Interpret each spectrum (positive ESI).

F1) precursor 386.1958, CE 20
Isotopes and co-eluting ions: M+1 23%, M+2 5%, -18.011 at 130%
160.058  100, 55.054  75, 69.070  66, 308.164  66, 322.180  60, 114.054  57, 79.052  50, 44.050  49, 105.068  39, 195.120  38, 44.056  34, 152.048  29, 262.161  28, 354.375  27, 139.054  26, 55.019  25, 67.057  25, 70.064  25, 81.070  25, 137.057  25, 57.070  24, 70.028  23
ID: Neutral losses: CH2O2 + H2O to 322.180. Fragments with one fitting formula: 114.054 C5H8NO2+, 69.070 C5H9+, 55.054 C4H7+. No confident formula. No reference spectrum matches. Eluted at 10.6 min.

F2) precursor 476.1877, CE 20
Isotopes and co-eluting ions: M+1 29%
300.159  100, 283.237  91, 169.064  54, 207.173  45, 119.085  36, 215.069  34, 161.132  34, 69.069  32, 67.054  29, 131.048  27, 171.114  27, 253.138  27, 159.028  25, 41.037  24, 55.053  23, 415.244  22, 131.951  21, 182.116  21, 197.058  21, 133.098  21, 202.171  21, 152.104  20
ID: Neutral losses: C6H8O6 to 300.159. Fragments with one fitting formula: 159.028 C6H7O5+, 119.085 C9H11+, 67.054 C5H7+. Tentative formulas, best first: C19H37NNaO7P2+, score 0.27. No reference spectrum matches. Eluted at 10.6 min.

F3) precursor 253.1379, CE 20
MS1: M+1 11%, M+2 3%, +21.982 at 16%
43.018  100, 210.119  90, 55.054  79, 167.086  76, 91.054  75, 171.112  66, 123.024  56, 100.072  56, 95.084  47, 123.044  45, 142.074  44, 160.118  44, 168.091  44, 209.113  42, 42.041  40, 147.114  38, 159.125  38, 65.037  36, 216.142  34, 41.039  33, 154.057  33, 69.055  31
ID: Fragments with one fitting formula: 91.054 C7H7+, 55.054 C4H7+, 43.018 C2H3O+. No confident formula. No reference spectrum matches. Eluted at 10.6 min.

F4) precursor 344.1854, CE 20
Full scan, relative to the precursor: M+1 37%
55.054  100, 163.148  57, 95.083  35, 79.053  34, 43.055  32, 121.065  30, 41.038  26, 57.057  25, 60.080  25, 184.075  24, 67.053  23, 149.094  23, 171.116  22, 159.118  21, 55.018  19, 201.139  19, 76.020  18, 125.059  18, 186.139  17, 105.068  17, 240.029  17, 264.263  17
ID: Fragments with one fitting formula: 79.053 C6H7+, 55.054 C4H7+, 41.038 C3H5+. No confident formula. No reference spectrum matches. Eluted at 10.6 min.

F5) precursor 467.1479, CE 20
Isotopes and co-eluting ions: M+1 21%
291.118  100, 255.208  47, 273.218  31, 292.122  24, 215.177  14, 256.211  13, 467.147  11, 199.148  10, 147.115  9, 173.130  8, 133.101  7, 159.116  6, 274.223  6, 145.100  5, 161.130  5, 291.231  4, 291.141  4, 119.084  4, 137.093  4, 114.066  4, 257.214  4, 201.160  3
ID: Neutral losses: C6H8O6 to 291.118. C20H28NaO11+; most likely C20H28O11 as [M+Na]+. No structure assigned. Eluted at 10.7 min.

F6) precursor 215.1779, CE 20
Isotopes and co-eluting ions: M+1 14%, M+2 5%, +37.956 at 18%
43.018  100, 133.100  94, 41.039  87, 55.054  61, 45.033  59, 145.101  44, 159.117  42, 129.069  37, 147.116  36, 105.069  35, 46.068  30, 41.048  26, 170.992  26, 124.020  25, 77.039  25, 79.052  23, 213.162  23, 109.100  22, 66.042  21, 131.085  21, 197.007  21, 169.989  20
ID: Neutral losses: C4H8 to 159.117, C5H8 to 147.116. Best ion formula, uncertain: C16H23+. Possibly formed in the source. Eluted at 10.7 min.

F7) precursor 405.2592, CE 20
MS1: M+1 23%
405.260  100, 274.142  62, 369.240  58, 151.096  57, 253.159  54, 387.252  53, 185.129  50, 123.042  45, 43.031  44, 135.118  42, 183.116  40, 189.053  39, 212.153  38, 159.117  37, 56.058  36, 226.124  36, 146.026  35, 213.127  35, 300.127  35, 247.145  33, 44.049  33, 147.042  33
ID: Main product ions: 369.240 C24H33O3+, 151.096 C6H15O4+. Best ion formula, uncertain: C24H37O5+. Much of the strong signal is not assigned to this ion. Eluted at 10.6 min.

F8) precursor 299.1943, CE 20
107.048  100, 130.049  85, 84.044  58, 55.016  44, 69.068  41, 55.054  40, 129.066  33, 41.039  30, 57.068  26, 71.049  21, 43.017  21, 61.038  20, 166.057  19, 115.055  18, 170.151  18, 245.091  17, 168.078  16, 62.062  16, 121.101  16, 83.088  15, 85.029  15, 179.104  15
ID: Best ion formula, uncertain: C15H27N2O4+. Class: Carboxylic acids and derivatives. Confidence 0.57. The spectrum may be mixed. Eluted at 10.7 min.

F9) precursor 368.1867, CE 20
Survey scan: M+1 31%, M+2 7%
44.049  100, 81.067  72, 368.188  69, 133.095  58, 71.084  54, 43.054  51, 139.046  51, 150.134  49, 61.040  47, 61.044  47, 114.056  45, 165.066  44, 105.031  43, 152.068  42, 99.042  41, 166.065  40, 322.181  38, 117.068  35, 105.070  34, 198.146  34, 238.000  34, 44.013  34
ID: Fragments with one fitting formula: 117.068 C9H9+, 44.049 C2H6N+, 43.054 C3H7+. No confident formula. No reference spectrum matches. Eluted at 10.7 min.

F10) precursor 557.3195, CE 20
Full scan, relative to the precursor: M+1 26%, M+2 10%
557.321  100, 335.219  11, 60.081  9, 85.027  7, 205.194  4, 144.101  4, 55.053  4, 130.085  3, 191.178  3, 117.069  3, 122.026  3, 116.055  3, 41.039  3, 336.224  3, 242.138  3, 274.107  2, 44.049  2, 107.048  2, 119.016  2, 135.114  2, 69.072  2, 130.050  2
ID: Fragments with one fitting formula: 144.101 C7H14NO2+, 85.027 C4H5O2+, 60.081 C3H10N+. No confident formula. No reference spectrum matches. Eluted at 10.7 min.

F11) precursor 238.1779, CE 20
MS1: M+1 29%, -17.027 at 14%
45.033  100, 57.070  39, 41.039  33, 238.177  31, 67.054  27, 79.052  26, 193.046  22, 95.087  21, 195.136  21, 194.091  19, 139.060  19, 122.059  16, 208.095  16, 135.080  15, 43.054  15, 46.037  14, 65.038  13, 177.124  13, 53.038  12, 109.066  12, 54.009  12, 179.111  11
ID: Fragment formulas: 57.070 C4H9+, 45.033 C2H5O+, 41.039 C3H5+. Best ion formula, uncertain: C14H24NO2+. Confidence 0.81. Eluted at 10.6 min.

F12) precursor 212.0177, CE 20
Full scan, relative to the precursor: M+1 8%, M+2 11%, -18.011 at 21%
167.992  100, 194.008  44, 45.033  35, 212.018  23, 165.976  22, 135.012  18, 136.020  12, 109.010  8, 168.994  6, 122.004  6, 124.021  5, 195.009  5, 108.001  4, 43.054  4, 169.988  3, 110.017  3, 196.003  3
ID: Neutral losses: H2O to 194.008, C2H6O to 165.976. [M+H]+ of C9H9NOS2, probably 2-(1,3-benzothiazol-2-ylsulfanyl)ethanol, OCCSc1nc2ccccc2s1. Confidence 0.71. Eluted at 10.6 min.
Candidates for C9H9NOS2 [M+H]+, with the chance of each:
- 2-(1,3-benzothiazol-2-ylsulfanyl)ethanol, OCCSc1nc2ccccc2s1 0.71
- 1-(1,3-benzothiazol-2-ylsulfanyl)ethanol, CC(O)Sc1nc2ccccc2s1 0.03
- 2-(2,1-benzothiazol-3-ylsulfanyl)ethanol, OCCSc1snc2ccccc12 0.03
- something else 0.23

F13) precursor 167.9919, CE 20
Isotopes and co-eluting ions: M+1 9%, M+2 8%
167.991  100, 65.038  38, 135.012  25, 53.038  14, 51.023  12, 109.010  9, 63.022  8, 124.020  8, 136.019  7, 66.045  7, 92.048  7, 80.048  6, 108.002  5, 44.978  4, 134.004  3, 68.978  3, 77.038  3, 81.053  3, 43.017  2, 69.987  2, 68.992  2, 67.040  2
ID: Fragments with one fitting formula: 43.017 C2H3O+. No confident formula. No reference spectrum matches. Eluted at 10.6 min.

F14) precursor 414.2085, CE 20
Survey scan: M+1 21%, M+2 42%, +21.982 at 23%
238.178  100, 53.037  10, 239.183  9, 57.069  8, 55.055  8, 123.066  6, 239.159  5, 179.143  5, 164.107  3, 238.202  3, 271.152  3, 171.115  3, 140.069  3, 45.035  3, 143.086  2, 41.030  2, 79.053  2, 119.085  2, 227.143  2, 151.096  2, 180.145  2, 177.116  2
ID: Neutral losses: C6H8O6 to 238.178. Main product ions: 238.178 C14H24NO2+, 57.069 C4H9+, 53.037 C4H5+. Best ion formula, uncertain: C20H32NO8+. Class: Organooxygen compounds. Confidence 0.64. Eluted at 10.6 min.

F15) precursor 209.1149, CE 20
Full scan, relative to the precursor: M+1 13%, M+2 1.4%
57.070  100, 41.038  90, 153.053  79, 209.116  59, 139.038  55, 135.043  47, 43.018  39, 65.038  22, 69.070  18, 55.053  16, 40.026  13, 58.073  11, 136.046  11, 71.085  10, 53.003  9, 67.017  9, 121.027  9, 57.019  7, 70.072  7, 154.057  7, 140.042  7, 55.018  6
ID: Neutral losses: C4H8 to 153.053. Peaks explained: 57.070 C4H9+, 41.038 C3H5+. C12H17O3+; most likely C12H16O3 as [M+H]+. No structure assigned. Confidence 0.72. Eluted at 10.6 min.

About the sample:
Sample origin: Homo sapiens
Instrument: Bruker TIMS tof MS
Material: urine
Extract: FASP residue (concentrate)
Sample metadata: chromatography: Reversed phase; Bruker Intensity Solo 1.8 C18-2 (2.1 × 100 mm 1.8 μm 90 Å)
Data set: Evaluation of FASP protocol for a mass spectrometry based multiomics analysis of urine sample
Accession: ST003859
